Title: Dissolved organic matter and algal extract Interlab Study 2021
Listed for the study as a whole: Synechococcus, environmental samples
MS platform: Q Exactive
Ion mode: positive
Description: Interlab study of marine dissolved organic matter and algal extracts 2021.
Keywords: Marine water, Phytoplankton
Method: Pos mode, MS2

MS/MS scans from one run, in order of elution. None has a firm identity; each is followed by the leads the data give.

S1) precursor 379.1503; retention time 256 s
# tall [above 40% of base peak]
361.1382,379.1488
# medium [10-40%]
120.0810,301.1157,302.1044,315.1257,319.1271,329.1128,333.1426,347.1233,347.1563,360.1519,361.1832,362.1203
Low-mass fragments fit 120.0810 C8H10N+. Often a marker: 120.0810 (phenylalanine immonium); isomers are possible.

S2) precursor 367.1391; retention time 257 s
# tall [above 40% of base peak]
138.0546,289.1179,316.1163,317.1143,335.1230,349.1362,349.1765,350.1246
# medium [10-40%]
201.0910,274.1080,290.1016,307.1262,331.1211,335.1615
The ion is C18H23O8+. This scan alone may not settle the call.

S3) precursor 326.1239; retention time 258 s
# tall [above 40% of base peak]
88.0398 [C3H6NO2+],266.1377,280.1191 [C14H18NO5+ loss of CH2O2],280.1547,308.1138 [C15H18NO6+ loss of H2O],308.1505,326.1231 [C15H20NO7+ precursor]
# medium [10-40%]
117.0549 [C5H9O3+],124.0757 [C7H10NO+],175.0753 [C11H11O2+],203.1069 [C13H15O2+],248.0916 [C13H14NO4+ loss of C2H6O3],262.1076 [C14H16NO4+ loss of CH2O2 + H2O],266.1043 [C13H16NO5+ loss of C2H4O2]
Ion C15H20NO7+, likely [M+H]+ of C15H19NO7; structure open. Estimated probability 0.88.
Possible structures for C15H19NO7 [M+H]+ (probability): O=C(O)CCCC(NC(Cc1ccc(O)cc1)C(=O)O)C(=O)O, p=0.10 | other, p=0.90

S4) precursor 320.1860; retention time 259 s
# tall [above 40% of base peak]
320.1859 [C18H26NO4+ precursor]
# short [below 10%]
108.0447 [C6H6NO+],140.0708 [C7H10NO2+],150.0550 [C8H8NO2+],159.0802 [C11H11O+],182.0813 [C9H12NO3+],201.0902,261.1229,275.1363,289.1180,302.1413,302.1761 [C18H24NO3+ loss of H2O],303.0956,303.1330
Tentative composition C18H26NO4+. Estimated probability 0.65.

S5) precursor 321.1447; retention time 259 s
# tall [above 40% of base peak]
321.1445 [C16H21N2O5+ precursor]
# medium [10-40%]
108.0448 [C6H6NO+],140.0705 [C7H10NO2+],182.0813 [C9H12NO3+],261.1224,276.1239 [C15H18NO4+ loss of CH3NO],289.1184 [C15H17N2O4+ loss of CH4O],303.1322,304.1190 [C16H18NO5+ loss of NH3]
# short [below 10%]
173.0960 [C12H13O+],201.0909 [C13H13O2+],215.1042 [C9H15N2O4+],216.1003,303.1708
The ion is C16H21N2O5+. This scan alone may not settle the call. Estimated probability 0.97.

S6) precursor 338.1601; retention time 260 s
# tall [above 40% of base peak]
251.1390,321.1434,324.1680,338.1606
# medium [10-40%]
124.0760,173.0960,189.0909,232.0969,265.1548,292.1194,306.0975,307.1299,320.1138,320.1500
Tentative composition C17H24NO6+.

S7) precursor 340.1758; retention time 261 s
# tall [above 40% of base peak]
88.0400 [C3H6NO2+],340.1747 [C17H26NO6+ precursor]
# medium [10-40%]
95.0861 [C7H11+],140.0707 [C7H10NO2+],175.1117 [C12H15O+],203.1064 [C13H15O2+],208.1200,209.1651,250.1288 [C10H20NO6+ loss of C7H6],251.1396,280.1574,322.1304,322.2482,324.1693
Ion C17H26NO6+, likely [M+H]+ of C17H25NO6; structure open. Estimated probability 0.88.

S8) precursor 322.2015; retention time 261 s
# tall [above 40% of base peak]
322.2012 [C18H28NO4+ precursor]
# medium [10-40%]
120.0810 [C8H10N+],144.0656 [C6H10NO3+],176.0918 [C7H14NO4+]
# short [below 10%]
84.0451 [C4H6NO+],116.0710 [C5H10NO2+],182.0812 [C9H12NO3+],263.1386,290.1030,291.1343,304.1187,304.1562,305.1124,305.1494
Tentative composition C18H28NO4+. Estimated probability 0.77.
